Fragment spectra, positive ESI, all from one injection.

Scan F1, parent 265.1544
strong (>30%): 247.1081 247.1445 [C14H19N2O2+] 265.1558 [C14H21N2O3+ (precursor)]
medium (5-30%): 120.0810 [C8H10N+] 176.1070 [C11H14NO+] 203.1189 [C12H15N2O+] 219.1132 [C12H15N2O2+] 219.1502 [C13H19N2O+] 229.0979 229.1335 [C14H17N2O+] 248.0912
weak (<5%): 97.0290 [C5H5O2+] 105.0703 [C8H9+] 113.0059 131.0858 [C10H11+] 145.1018 [C11H13+] 147.0809 [C10H11O+] 159.0804 [C11H11O+] 161.0957 [C11H13O+] 173.0965 177.0897 192.1026 [C11H14NO2+] 202.0866 [C12H12NO2+] 204.1022 [C12H14NO2+] 220.0963 [C12H14NO3+] 220.1334 [C13H18NO2+] 237.1244 [C12H17N2O3+] 248.1282 [C14H18NO3+]
Result: Composition C14H21N2O3+; not identified further. A better scan would help confirm this. Confidence 0.97. Retention 166 s.

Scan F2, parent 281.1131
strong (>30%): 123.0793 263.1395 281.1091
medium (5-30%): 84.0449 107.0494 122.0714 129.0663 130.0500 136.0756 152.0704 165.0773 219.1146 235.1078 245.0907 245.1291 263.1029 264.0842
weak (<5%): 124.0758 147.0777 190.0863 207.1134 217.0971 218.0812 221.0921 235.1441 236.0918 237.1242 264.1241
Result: Precursor loses H2O to 263.1029, CH2O2 to 235.1078. Low-mass fragments fit 152.0704 C8H10NO2+, 136.0756 C8H10NO+, 130.0500 C5H8NO3+, 129.0663 C5H9N2O2+, 124.0758 C7H10NO+, 122.0714 C6H8N3+, 107.0494 C7H7O+, 84.0449 C4H6NO+. Commonly read as 136.0756 (tyrosine immonium), though other structures fit. No formula scored well. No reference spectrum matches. Retention 121 s.

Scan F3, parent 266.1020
strong (>30%): 150.0775 248.0913 [C13H14NO4+] 266.1024 [C13H16NO5+ (precursor)]
medium (5-30%): 138.1280 160.0759 [C10H10NO+] 166.0860 [C9H12NO2+] 174.0912 [C11H12NO+] 176.1069 [C11H14NO+] 188.0707 [C11H10NO2+] 202.0862 [C12H12NO2+] 204.1020 [C12H14NO2+] 206.1174 220.0969 [C12H14NO3+] 220.1315 221.1291 230.0813 [C13H12NO3+] 248.1283 248.1655 249.1237
weak (<5%): 111.0446 136.1120 [C9H14N+] 152.0708 162.0915 164.1428 189.0778 194.0493 206.0815 [C11H12NO3+] 207.1130
Result: Ion C13H16NO5+, likely [M+H]+ of C13H15NO5; structure open. A better scan would help confirm this. Confidence 0.84. Retention 100 s.

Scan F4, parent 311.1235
strong (>30%): 265.1178 [C13H17N2O4+] 293.1135 [C14H17N2O5+] 293.1496 311.1231 [C14H19N2O6+ (precursor)]
medium (5-30%): 86.0970 [C5H12N+] 109.0653 [C7H9O+] 124.0759 [C7H10NO+] 136.0751 [C8H10NO+] 152.0711 [C8H10NO2+] 159.0802 [C11H11O+] 161.0965 [C11H13O+] 173.0966 [C12H13O+] 176.1076 [C11H14NO+] 177.0901 179.1183 [C10H15N2O+] 201.0914 [C13H13O2+] 204.1031 [C12H14NO2+] 222.1132 [C12H16NO3+] 247.1067 247.1436 248.0918 [C13H14NO4+] 249.1254 266.1029 [C13H16NO5+] 275.1025 [C14H15N2O4+] 275.1386 276.0878 [C14H14NO5+] 294.0980 [C14H16NO6+] 294.1360
Result: Ion C14H19N2O6+, likely [M+H]+ of C14H18N2O6; structure open. Confidence 0.70. Retention 139 s.

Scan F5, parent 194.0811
strong (>30%): 148.1121 158.0600 [C10H8NO+] 176.0706 [C10H10NO2+] 176.1066 194.0811 [C10H12NO3+ (precursor)]
medium (5-30%): 91.0547 [C7H7+] 132.0809 [C9H10N+] 135.0442 [C8H7O2+] 147.1169 148.0756 [C9H10NO+] 166.0864 [C9H12NO2+]
weak (<5%): 79.0546 102.0552 [C4H8NO2+] 103.0547 [C8H7+] 105.0700 107.0496 [C7H7O+] 117.0572 130.0649 131.0493 [C9H7O+] 131.0728 134.0963 136.0868 138.0550 149.0593 149.0708 150.0915 176.0367 177.1137
Result: Ion C10H12NO3+, likely [M+H]+ of C10H11NO3; structure open. Confidence 0.81. Retention 114 s.

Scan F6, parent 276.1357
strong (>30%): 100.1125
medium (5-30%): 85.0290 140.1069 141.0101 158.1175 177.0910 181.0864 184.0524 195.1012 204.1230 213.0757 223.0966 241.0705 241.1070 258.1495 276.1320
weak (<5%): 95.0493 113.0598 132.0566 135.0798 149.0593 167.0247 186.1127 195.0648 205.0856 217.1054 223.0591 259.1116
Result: Low-mass fragments fit 158.1175 C8H16NO2+, 140.1069 C8H14NO+, 100.1125 C6H14N+. Candidate ion formulas, none certain: C12H23NO4P+ (score 0.42, explains 55%). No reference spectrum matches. Retention 146 s.

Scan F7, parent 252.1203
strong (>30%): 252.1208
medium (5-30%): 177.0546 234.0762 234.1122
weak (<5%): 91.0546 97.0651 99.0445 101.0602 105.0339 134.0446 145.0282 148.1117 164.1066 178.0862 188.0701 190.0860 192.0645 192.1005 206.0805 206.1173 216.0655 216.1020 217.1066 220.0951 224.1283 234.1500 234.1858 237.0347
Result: Composition C11H19NNaO4+; not identified further. This ion alone may not settle the call. Retention 224 s.

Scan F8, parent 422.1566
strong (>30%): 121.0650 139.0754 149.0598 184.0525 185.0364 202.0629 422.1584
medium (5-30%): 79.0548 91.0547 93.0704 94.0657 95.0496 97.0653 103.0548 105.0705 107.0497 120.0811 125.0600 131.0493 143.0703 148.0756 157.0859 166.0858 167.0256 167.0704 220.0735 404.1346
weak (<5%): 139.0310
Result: Low-mass fragments fit 167.0704 C9H11O3+, 157.0859 C8H13O3+, 143.0703 C7H11O3+, 139.0754 C8H11O2+, 125.0600 C7H9O2+, 121.0650 C8H9O+, 120.0811 C8H10N+, 107.0497 C7H7O+, 103.0548 C8H7+, 97.0653 C6H9O+, 95.0496 C6H7O+, 94.0657 C6H8N+, 93.0704 C7H9+, 91.0547 C7H7+. Commonly read as 120.0811 (phenylalanine immonium), though other structures fit. No formula scored well. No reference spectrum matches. Retention 203 s.

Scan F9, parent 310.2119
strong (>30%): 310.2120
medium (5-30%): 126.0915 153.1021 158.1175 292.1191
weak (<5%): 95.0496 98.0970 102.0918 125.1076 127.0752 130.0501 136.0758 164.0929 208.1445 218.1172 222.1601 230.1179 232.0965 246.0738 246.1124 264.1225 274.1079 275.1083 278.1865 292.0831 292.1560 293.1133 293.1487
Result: Precursor loses CH4O to 278.1865. Low-mass fragments fit 158.1175 C8H16NO2+, 153.1021 C8H13N2O+, 136.0758 C8H10NO+, 130.0501 C5H8NO3+, 127.0752 C7H11O2+, 126.0915 C7H12NO+, 125.1076 C7H13N2+, 102.0918 C5H12NO+, 98.0970 C6H12N+, 95.0496 C6H7O+. Candidate ion formulas, none certain: C16H28N3O3+ (score 0.31, explains 59%). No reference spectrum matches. Retention 182 s.

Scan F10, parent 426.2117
strong (>30%): 250.1800 [C15H24NO2+] 426.2144 [C21H32NO8+ (precursor)]
medium (5-30%): 114.0918 [C6H12NO+] 151.0756 [C9H11O2+] 163.0752 [C10H11O2+] 219.1382 [C14H19O2+] 327.1235 [C19H19O5+] 345.0977 345.1359 362.1277 363.1112 373.1317 391.0981 391.1496 408.1257 409.1151 409.1622
weak (<5%): 109.0652 145.0655 177.0918 [C11H13O2+] 211.1117 232.1692 239.1072 327.0868 344.1194 355.0838 373.0944 390.1220
Result: Ion C21H32NO8+, likely [M+H]+ of C21H31NO8; structure open. Confidence 0.83. Retention 158 s.

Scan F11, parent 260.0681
strong (>30%): 112.0760 [C6H10NO+] 116.0709 [C5H10NO2+] 156.0210 [C7H7ClNO+] 182.0367 [C9H9ClNO+] 200.0473 [C9H11ClNO2+] 242.0580 [C11H13ClNO3+] 260.0694 [C11H15ClNO4+ (precursor)]
medium (5-30%): 84.0812 [C5H10N+] 86.0969 [C5H12N+] 93.0703 [C7H9+] 100.0398 [C4H6NO2+] 113.0794 118.0652 [C8H8N+] 136.0759 [C8H10NO+] 144.0213 [C6H7ClNO+] 146.0602 [C9H8NO+] 154.0416 [C8H9ClN+] 164.0707 [C9H10NO2+] 168.0658 [C8H10NO3+] 179.0708 [C10H11O3+] 183.0444 [C9H10ClNO+•] 215.1026 218.0579 [C9H13ClNO3+] 224.0917 [C11H14NO4+] 225.0756 242.1015 242.1356 243.0867
Result: Best ion formula, uncertain: C11H15ClNO4+. Confidence 0.77. Retention 86 s.

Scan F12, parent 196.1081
strong (>30%): 150.1025 [C8H12N3+] 196.1087 [C9H14N3O2+ (precursor)]
medium (5-30%): 108.0812 [C7H10N+] 121.0287 [C7H5O2+] 150.0913 168.1134 [C8H14N3O+] 178.0860
weak (<5%): 80.0502 [C5H6N+] 81.0705 [C6H9+] 82.0652 84.0561 91.0547 [C7H7+] 107.0602 110.0599 111.0440 121.0762 133.0644 133.0757 136.0760 [C8H10NO+] 137.0599 [C8H9O2+] 150.0559 151.0754 154.0861 [C8H12NO2+] 164.0703 178.0495 178.1215 178.1590 179.0465
Result: Best ion formula, uncertain: C9H14N3O2+. The call may need more than this one scan. Confidence 0.73. Retention 138 s.

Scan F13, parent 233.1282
strong (>30%): 233.1288 [C13H17N2O2+ (precursor)]
medium (5-30%): 145.1008 [C11H13+] 187.1102 205.1351 214.9637 215.1210 215.9783 218.1050 [C12H14N2O2+•]
weak (<5%): 81.0703 [C6H9+] 95.0497 [C6H7O+] 95.0860 [C7H11+] 99.0445 [C5H7O2+] 105.0704 [C8H9+] 109.0652 [C7H9O+] 119.0857 [C9H11+] 127.0757 [C7H11O2+] 129.0549 131.0856 [C10H11+] 135.0805 [C9H11O+] 143.0855 [C11H11+] 148.0756 [C9H10NO+] 151.0756 [C9H11O2+] 159.0802 [C11H11O+] 159.1167 [C12H15+] 169.0861 173.0959 [C12H13O+] 188.1068 [C12H14NO+] 201.0787 [C12H11NO2+•]
Result: Best ion formula, uncertain: C13H17N2O2+. Confidence 0.86. Retention 205 s.

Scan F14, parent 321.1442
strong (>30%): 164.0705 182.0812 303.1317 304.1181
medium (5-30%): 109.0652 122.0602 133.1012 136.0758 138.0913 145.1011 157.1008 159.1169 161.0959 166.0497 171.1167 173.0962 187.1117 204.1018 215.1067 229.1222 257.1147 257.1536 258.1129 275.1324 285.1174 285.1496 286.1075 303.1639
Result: Precursor loses NH3 to 304.1181, H2O + NH3 to 286.1075. Low-mass fragments fit 171.1167 C13H15+, 166.0497 C8H8NO3+, 161.0959 C11H13O+, 159.1169 C12H15+, 145.1011 C11H13+, 138.0913 C8H12NO+, 136.0758 C8H10NO+, 133.1012 C10H13+, 122.0602 C7H8NO+, 109.0652 C7H9O+. No formula scored well. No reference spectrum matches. Retention 267 s.

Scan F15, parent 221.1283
strong (>30%): 203.1181 [C12H15N2O+] 221.1282 [C12H17N2O2+ (precursor)]
medium (5-30%): 143.0340 146.0840 [C9H10N2+•] 175.1232 [C11H15N2+] 193.1342 [C11H17N2O+]
weak (<5%): 83.0494 91.0544 [C7H7+] 93.0700 [C7H9+] 101.0233 101.0603 [C5H9O2+] 105.0699 [C8H9+] 111.0439 [C6H7O2+] 119.0338 119.0852 [C9H11+] 129.0546 133.0644 [C9H9O+] 147.0801 [C10H11O+] 161.0957 [C11H13O+] 163.0866 175.0745 175.0866 [C10H11N2O+] 176.1063 [C11H14NO+] 188.0934 193.0968 [C10H13N2O2+] 203.0340 203.0810 204.1010
Result: Ion C12H17N2O2+, likely [M+H]+ of C12H16N2O2; structure open. Confidence 0.73. Retention 142 s.

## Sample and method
Source given for the study: environmental samples
Acquired on: Q Exactive
Preparation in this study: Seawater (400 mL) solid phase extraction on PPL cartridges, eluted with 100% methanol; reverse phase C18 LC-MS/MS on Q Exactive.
Sample metadata: material: seawater dissolved organic matter; depth (m): 10; setting: nearshore; extract: solid phase extraction (PPL), methanol elution; method: C18 reverse phase, Q Exactive
Title: DOM samples from Aruba 2019
